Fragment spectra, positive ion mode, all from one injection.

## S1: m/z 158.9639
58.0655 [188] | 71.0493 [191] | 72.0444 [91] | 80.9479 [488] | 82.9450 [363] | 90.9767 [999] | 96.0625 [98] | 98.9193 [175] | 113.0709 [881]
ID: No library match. No formula scored well. It comes off at 37 s.

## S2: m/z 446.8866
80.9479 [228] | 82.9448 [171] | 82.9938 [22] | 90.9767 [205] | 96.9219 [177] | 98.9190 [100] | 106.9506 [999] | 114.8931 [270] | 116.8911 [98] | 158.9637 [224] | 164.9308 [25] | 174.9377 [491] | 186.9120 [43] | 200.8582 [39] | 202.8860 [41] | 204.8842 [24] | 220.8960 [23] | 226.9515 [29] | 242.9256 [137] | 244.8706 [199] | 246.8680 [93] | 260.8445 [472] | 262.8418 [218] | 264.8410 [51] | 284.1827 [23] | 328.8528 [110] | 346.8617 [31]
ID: Reads as inorganic or metal-containing ion. (p = 0.80). It comes off at 35 s.

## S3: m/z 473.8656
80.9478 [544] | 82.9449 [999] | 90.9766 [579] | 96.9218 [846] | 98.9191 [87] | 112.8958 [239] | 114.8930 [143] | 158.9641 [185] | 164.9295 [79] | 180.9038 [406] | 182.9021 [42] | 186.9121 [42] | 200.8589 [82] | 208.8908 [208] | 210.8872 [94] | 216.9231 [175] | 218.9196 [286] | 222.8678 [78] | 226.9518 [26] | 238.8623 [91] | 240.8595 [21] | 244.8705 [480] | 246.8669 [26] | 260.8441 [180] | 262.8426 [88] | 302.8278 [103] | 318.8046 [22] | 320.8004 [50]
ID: Reads as inorganic or metal-containing ion. (p = 0.80). It comes off at 36 s.

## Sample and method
Organism: Ceratotherium simum
Instrument: Q Exactive
This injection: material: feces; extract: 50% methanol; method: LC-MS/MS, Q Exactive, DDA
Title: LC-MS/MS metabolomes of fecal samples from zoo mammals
